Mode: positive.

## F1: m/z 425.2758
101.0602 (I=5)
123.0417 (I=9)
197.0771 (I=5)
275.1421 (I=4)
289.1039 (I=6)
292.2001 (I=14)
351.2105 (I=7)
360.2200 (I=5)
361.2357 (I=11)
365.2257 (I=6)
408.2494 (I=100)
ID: Precursor loses NH3 to 408.2494. Ranked ion formulas (unconfirmed): C21H37N4O5+, score 0.59. Assuming C21H37N4O5+: main product ions: 408.2494 C21H34N3O5+, 101.0602 C5H9O2+. Elutes at 6.6 min.

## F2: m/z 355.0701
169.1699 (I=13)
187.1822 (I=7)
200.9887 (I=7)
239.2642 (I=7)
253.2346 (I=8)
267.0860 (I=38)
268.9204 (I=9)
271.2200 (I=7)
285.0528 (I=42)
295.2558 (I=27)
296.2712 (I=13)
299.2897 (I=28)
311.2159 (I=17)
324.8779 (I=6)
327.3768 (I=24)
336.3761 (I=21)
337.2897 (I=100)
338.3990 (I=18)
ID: Reads as siloxane background ion. This scan alone may not settle the call. Elutes at 27.6 min.

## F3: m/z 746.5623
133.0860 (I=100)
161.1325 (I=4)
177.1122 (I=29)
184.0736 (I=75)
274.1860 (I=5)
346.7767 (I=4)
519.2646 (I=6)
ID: Small ions: 133.0860 C6H13O3+. Possible markers: 133.0860 (polyethylene glycol unit). Ranked ion formulas (unconfirmed): C41H82NO6P2+, score 0.39. Elutes at 18.2 min.

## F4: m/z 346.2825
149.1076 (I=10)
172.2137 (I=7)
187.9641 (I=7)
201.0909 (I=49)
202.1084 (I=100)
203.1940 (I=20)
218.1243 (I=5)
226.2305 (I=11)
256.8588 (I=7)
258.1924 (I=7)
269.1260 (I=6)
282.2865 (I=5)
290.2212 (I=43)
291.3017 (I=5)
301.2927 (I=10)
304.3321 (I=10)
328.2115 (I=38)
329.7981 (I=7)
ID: Precursor loses C4H8 to 290.2212. Elutes at 29.7 min.

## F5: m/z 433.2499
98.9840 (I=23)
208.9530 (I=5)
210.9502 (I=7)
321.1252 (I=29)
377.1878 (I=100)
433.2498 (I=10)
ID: C25H38O4P+; most likely C25H37O4P as [M+H]+. No structure assigned. Elutes at 31.0 min.
Peak formulas, by exact mass: 98.9840 = H4O4P+; 321.1252 = C17H22O4P+; 377.1878 = C21H30O4P+ (C4H8 lost); 433.2498 = C25H38O4P+ (precursor)

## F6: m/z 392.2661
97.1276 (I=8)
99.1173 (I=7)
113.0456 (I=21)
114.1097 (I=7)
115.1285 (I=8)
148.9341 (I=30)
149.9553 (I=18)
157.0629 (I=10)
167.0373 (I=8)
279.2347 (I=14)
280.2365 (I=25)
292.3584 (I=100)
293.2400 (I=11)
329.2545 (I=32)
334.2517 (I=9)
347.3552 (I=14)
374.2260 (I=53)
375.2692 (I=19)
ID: Small ions: 99.1173 C7H15+. Elutes at 5.6 min.

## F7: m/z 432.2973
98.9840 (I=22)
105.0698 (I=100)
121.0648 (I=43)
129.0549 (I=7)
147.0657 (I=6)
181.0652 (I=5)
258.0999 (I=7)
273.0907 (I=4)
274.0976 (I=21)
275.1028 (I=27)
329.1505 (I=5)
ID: Small ions: 129.0549 C6H9O3+, 105.0698 C8H9+. Elutes at 6.4 min.

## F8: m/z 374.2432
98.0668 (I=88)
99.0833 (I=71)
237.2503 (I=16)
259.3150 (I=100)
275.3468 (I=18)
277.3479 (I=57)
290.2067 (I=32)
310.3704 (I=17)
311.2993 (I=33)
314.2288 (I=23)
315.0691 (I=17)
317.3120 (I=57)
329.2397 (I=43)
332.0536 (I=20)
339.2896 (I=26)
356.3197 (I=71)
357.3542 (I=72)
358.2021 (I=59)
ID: Ion formula probably C21H32N3O3+. This ion alone may not settle the call. Some main peaks are unassigned, so the spectrum may be mixed. Elutes at 12.6 min.

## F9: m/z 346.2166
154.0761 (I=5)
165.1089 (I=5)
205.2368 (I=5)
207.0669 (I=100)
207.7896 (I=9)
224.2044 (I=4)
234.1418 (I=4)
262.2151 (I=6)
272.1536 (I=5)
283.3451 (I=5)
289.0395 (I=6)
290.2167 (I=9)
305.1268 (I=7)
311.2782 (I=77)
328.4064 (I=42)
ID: Ion formula probably C22H29NNaO+. This ion alone may not settle the call. Some main peaks are unassigned, so the spectrum may be mixed. Elutes at 19.0 min.

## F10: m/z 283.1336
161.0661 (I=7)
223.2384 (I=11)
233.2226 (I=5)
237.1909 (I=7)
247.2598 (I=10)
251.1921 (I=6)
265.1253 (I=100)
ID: The ion is C18H19O3+. This scan alone may not settle the call. Elutes at 9.4 min.

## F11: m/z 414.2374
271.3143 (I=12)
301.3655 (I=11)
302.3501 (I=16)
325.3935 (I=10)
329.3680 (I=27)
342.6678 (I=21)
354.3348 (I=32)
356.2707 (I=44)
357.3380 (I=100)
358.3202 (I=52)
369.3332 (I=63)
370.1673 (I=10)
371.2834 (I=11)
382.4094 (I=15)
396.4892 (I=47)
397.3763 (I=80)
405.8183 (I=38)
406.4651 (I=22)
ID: Ion formula probably C21H33N3NaO4+. This ion alone may not settle the call. Some main peaks are unassigned, so the spectrum may be mixed. Elutes at 13.8 min.

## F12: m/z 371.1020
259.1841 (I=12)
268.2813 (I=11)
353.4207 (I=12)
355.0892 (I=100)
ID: Reads as siloxane background ion. This scan alone may not settle the call. Elutes at 16.9 min.

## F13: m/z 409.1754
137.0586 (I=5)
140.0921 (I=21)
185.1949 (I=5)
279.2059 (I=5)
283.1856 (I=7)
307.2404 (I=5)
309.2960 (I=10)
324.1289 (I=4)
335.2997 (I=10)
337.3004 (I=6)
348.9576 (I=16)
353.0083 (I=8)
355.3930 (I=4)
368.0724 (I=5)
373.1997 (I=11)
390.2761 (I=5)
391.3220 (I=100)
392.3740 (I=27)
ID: Precursor loses HCl to 373.1997. Small ions: 140.0921 C5H10N5+. Elutes at 9.8 min.

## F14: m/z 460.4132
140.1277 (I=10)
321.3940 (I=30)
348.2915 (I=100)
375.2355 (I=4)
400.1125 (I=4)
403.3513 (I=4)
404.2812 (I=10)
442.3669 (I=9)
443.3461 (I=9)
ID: Ranked ion formulas (unconfirmed): C30H54NO2+, score 0.10. Elutes at 12.2 min.

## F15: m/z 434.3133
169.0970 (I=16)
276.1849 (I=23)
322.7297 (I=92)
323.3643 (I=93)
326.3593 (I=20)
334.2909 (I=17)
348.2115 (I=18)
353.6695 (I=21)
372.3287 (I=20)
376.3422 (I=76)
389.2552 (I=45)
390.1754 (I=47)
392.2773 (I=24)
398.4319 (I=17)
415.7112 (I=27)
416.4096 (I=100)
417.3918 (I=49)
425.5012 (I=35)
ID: Precursor loses C2H7N to 389.2552. Elutes at 17.5 min.

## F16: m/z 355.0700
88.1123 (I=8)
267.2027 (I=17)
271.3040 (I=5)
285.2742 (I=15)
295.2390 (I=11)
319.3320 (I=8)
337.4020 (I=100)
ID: Reads as siloxane background ion. This scan alone may not settle the call. Elutes at 28.9 min.

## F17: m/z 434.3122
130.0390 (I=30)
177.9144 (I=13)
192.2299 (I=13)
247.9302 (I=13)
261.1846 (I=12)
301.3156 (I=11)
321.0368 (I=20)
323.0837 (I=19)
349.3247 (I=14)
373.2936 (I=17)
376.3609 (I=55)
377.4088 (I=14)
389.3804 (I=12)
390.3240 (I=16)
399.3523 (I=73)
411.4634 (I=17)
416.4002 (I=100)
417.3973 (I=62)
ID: Precursor loses CO2 to 390.3240. Elutes at 24.8 min.

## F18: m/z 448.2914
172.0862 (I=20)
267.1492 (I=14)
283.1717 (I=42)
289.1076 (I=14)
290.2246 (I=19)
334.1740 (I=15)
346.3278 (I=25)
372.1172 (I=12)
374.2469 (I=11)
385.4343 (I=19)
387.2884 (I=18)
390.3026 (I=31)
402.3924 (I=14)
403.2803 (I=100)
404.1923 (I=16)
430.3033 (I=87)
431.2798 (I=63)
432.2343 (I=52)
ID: Small ions: 172.0862 C10H10N3+. Elutes at 6.8 min.

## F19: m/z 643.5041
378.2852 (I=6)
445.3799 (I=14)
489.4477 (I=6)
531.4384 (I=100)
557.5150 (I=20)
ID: Ranked ion formulas (unconfirmed): C39H67N2O5+, score 0.23. Elutes at 21.5 min.

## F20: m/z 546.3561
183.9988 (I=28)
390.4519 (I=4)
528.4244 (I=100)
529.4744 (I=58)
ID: The ion is C28H53NO7P+. This scan alone may not settle the call. Some main peaks are unassigned, so the spectrum may be mixed. Elutes at 18.7 min.

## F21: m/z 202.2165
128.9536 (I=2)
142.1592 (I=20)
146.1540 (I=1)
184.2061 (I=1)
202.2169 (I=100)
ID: C12H28NO+; most likely C12H27NO as [M+H]+. No structure assigned. Elutes at 13.6 min.
Peak formulas, by exact mass: 142.1592 = C9H20N+ (C3H8O lost); 146.1540 = C8H20NO+ (C4H8 lost); 184.2061 = C12H26N+ (H2O lost); 202.2169 = C12H28NO+ (precursor)

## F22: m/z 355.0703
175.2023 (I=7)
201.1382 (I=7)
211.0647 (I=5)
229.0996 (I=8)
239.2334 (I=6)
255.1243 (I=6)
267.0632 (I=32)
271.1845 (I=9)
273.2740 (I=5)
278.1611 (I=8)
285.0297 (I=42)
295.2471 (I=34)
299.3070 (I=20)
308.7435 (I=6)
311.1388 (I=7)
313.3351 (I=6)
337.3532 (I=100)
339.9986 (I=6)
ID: Reads as siloxane background ion. This scan alone may not settle the call. Elutes at 30.1 min.

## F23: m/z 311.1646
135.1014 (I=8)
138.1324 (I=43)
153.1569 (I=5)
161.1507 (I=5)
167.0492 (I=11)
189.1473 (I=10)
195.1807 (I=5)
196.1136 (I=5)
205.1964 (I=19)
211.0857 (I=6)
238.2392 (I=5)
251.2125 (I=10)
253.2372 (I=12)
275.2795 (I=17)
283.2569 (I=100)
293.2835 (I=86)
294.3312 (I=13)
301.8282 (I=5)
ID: The ion is C20H23O3+. This scan alone may not settle the call. Some main peaks are unassigned, so the spectrum may be mixed. Elutes at 10.5 min.

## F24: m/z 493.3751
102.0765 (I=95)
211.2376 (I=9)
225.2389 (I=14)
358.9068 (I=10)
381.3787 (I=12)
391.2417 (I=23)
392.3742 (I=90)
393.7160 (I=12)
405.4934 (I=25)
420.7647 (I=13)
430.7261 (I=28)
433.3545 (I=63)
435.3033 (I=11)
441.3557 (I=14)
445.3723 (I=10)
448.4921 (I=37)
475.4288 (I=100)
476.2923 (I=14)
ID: Precursor loses CH4S to 445.3723, C2H4O2 to 433.3545. Elutes at 13.7 min.

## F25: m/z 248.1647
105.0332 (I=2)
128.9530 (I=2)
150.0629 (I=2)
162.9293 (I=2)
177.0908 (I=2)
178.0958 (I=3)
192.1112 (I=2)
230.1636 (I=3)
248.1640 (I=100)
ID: Ion formula probably C15H22NO2+. Elutes at 14.5 min.

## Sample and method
Species: Homo sapiens
Mass spectrometer: LTQ Orbitrap Velos
Preparation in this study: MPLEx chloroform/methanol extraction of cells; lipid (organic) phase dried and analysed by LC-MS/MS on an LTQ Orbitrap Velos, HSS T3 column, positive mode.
Sample: treatment: mock infection (no virus); method: lipidomics LC-MS/MS, positive mode, HSS T3, LTQ Orbitrap Velos; time: 0 h; material: primary lung fibroblasts
Study: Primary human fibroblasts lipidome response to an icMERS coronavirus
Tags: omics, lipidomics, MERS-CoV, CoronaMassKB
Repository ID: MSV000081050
